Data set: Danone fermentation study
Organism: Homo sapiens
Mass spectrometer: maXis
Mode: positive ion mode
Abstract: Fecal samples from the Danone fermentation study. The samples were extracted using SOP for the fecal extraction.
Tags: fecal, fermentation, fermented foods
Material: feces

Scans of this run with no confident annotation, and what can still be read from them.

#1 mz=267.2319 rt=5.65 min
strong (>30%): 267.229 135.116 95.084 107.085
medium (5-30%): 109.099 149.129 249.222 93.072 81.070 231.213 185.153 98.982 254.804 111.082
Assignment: Neutral losses: H2O to 249.222. Small ions: 107.085 C8H11+, 81.070 C6H9+.

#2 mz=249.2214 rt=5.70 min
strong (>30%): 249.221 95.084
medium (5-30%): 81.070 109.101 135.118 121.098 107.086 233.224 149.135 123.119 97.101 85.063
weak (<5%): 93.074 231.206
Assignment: Composition C17H29O+; not identified further.

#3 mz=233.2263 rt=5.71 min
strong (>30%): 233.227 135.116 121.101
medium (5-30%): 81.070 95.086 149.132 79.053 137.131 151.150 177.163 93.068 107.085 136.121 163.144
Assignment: Composition C17H29+; not identified further. A better scan would help confirm this. Estimated probability 0.97.
Structure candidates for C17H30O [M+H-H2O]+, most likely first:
- C=CCCCCCC(O)C=CC=CCCCCC (in silico): 0.05
- C=CCCCCCC=CC=CC(O)CCCCC (in silico): 0.05
- something else: 0.90
Peaks:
- 81.070 = C6H9+
- 95.086 = C7H11+
- 107.085 = C8H11+
- 121.101 = C9H13+
- 135.116 = C10H15+ loss of C7H14
- 137.131 = C10H17+ loss of C7H12
- 149.132 = C11H17+ loss of C6H12
- 177.163 = C13H21+ loss of C4H8
- 233.227 = C17H29+ precursor

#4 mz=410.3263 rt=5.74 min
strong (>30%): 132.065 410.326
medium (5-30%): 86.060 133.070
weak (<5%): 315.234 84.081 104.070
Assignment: Tentative composition C24H44NO4+. Class: Carboxylic acids and derivatives. Estimated probability 0.67.
Peaks:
- 86.060 = C4H8NO+
- 132.065 = C5H10NO3+
- 410.326 = C24H44NO4+ precursor

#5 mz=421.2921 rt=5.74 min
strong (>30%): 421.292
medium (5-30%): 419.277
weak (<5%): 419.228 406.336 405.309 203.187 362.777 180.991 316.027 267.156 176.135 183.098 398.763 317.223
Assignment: Tentative composition C25H41O5+. A better scan would help confirm this.

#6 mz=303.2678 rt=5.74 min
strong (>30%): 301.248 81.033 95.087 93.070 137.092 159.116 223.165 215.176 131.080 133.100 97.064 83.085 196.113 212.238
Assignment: Small ions: 159.116 C12H15+, 133.100 C10H13+, 93.070 C7H9+.

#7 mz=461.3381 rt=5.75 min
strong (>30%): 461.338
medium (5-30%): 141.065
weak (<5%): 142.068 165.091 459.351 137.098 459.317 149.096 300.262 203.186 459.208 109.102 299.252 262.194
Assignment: Tentative composition C27H45N2O4+. Estimated probability 0.58.
Structure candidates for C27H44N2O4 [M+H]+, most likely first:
- CCC1CC2C(CCC3(C)C2CC(O)C3C(C)CCc2noc(=O)[nH]2)C2(C)CCC(O)CC12: 0.14
- CCC1C(O)C2C3CCC(C(C)CCc4noc(=O)[nH]4)C3(C)CCC2C2(C)CCC(O)CC12: 0.03
- something else: 0.83
Peaks:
- 141.065 = C6H9N2O2+
- 149.096 = C10H13O+
- 165.091 = C10H13O2+
- 461.338 = C27H45N2O4+ precursor

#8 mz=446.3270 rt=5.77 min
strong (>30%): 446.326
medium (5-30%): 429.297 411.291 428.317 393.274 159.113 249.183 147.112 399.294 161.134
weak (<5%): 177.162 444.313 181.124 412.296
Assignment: Composition C27H44NO4+; not identified further.
